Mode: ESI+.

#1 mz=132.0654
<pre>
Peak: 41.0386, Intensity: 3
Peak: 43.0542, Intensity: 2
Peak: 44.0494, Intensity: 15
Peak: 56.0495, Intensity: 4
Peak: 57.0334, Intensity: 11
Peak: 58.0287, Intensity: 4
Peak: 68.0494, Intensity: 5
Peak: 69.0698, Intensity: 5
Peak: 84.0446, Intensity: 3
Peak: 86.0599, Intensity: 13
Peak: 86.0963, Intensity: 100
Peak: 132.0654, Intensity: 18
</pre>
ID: Ion formula C5H10NO3+; adduct and structure open. Much of the strong signal is not assigned to this ion. The spectrum may be mixed. RT 571 s. Energy setting: 50.

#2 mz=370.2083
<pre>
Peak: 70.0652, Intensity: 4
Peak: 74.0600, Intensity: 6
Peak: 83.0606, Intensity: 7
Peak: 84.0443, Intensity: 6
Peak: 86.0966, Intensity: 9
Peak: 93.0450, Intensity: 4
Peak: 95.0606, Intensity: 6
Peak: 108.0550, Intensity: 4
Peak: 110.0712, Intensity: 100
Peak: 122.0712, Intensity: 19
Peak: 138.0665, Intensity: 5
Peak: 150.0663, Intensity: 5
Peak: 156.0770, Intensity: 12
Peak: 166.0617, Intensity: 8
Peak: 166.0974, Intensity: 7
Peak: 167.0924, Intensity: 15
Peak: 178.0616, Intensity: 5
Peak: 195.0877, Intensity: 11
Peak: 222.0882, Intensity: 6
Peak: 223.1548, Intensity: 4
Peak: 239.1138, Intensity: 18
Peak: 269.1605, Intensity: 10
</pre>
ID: Peaks explained: 239.1138 C10H15N4O3+, 167.0924 C7H11N4O+, 122.0712 C6H8N3+, 110.0712 C5H8N3+. Tentatively CCC(C)C(NC(=O)C(Cc1cnc[nH]1)NC(=O)C(N)C(C)O)C(=O)O or a related isomer (C16H27N5O5, [M+H]+). Class: Polypeptides. RT 571 s. Energy setting: 50.

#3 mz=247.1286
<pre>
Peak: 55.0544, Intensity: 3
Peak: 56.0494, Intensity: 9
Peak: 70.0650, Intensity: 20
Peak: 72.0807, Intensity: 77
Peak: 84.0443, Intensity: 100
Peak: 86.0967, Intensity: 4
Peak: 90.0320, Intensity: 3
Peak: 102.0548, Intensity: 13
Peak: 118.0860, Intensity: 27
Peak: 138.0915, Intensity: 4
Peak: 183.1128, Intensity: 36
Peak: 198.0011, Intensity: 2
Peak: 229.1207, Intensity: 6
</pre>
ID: Tentatively H-glu-val-oh, CC(C)C(NC(=O)C(N)CCC(=O)O)C(=O)O or a related isomer (C10H18N2O5, [M+H]+). RT 572 s. Energy setting: 50.
Possible structures for C10H18N2O5 [M+H]+ (probability): H-glu-val-oh, CC(C)C(NC(=O)C(N)CCC(=O)O)C(=O)O (0.65); gamma-glutamylvaline, CC(C)C(NC(=O)CCC(N)C(=O)O)C(=O)O (0.04); other (0.31)

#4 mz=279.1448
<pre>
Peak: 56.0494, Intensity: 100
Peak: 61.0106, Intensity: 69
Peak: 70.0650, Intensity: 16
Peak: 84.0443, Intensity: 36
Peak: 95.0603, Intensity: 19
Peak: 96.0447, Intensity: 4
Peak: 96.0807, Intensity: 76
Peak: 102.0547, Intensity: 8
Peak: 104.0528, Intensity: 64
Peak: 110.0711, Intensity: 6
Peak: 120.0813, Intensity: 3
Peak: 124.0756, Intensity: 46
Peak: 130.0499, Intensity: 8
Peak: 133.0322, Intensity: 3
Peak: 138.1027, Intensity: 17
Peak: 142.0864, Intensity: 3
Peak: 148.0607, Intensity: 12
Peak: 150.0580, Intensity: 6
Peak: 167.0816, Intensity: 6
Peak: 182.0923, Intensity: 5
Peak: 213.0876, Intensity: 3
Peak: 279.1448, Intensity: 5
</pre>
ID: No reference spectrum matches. No confident formula. Small ions: 124.0756 C7H10NO+, 96.0807 C6H10N+, 56.0494 C3H6N+. The spectrum may be mixed. RT 572 s. Energy setting: 50.

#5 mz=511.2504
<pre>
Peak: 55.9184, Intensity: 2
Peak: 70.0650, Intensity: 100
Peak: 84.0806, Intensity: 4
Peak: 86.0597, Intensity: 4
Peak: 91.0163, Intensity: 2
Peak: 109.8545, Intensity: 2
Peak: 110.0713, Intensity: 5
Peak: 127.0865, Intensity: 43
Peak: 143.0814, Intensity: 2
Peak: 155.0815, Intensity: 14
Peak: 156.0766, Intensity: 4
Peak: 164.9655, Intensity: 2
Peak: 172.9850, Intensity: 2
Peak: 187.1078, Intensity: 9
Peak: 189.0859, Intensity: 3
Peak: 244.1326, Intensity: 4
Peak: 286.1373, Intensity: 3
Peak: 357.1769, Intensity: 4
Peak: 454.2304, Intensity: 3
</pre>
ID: Fragments: 155.0815 C7H11N2O2+, 127.0865 C6H11N2O+, 70.0650 C4H8N+. Tentatively CC(NC(=O)C1CCCN1C(=O)CNC(=O)C1CC(O)CN1C(=O)C1CCCN1C(=O)CN)C(=O)O or a related isomer (C22H34N6O8, [M+H]+). Class: Polypeptides. RT 572 s. Energy setting: 50.
Possible structures for C22H34N6O8 [M+H]+ (probability): CC(NC(=O)C1CCCN1C(=O)CNC(=O)C1CC(O)CN1C(=O)C1CCCN1C(=O)CN)C(=O)O (0.53); other (0.47)

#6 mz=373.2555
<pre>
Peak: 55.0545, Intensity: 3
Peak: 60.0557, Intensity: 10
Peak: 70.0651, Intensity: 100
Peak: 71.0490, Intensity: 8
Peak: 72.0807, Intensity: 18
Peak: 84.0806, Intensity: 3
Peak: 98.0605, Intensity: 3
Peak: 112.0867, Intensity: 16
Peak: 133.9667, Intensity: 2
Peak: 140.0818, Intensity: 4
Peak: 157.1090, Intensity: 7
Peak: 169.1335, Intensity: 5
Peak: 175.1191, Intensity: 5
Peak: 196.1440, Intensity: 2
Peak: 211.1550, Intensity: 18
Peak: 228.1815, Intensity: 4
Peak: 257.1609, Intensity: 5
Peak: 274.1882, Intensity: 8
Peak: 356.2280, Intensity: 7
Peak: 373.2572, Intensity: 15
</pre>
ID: Main product ions: 72.0807 C4H10N+, 70.0651 C4H8N+. Tentatively Arg-Val-Val, CC(C)C(NC(=O)C(NC(=O)C(N)CCCN=C(N)N)C(C)C)C(=O)O or a related isomer (C16H32N6O4, [M+H]+). RT 572 s. Energy setting: 50.
Possible structures for C16H32N6O4 [M+H]+ (probability): Arg-Val-Val, CC(C)C(NC(=O)C(NC(=O)C(N)CCCN=C(N)N)C(C)C)C(=O)O (0.50); other (0.50)

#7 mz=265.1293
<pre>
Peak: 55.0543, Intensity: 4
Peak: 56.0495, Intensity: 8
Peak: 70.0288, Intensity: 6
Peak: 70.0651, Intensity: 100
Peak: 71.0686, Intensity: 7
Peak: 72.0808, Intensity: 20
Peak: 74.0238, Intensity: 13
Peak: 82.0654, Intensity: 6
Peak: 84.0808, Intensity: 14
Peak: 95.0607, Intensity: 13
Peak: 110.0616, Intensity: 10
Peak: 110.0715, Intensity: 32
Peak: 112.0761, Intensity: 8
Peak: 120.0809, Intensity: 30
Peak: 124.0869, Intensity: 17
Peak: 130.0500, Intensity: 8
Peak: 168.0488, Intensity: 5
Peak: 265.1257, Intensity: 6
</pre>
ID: Ion formula probably C12H17N4O3+. This scan alone may not settle the call. The spectrum may be mixed. RT 572 s. Energy setting: 50.

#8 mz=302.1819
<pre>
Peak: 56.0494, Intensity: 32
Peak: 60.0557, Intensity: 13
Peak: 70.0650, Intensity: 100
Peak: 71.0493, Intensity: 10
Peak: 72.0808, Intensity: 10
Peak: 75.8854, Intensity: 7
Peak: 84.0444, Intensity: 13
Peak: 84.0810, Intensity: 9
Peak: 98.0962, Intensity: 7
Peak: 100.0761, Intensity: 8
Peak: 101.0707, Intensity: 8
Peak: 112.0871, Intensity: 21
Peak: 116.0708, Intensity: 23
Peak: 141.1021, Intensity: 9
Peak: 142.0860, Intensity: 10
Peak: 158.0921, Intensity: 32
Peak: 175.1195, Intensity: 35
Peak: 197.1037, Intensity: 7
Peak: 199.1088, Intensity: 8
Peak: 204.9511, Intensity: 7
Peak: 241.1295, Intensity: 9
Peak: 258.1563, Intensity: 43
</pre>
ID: Assigned ions: 258.1563 C10H20N5O3+, 70.0650 C4H8N+. Ion C12H24N5O4+, likely [M+H]+ of C12H23N5O4; structure open. Class: Carboxylic acids and derivatives. RT 572 s. Energy setting: 50.

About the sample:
Sample origin: Escherichia coli
Acquired on: Thermo Orbitrap Exploris 240
Time: 4 h
Dose: 4x MIC
Material: culture supernatant
Strain: clinical isolate
Title: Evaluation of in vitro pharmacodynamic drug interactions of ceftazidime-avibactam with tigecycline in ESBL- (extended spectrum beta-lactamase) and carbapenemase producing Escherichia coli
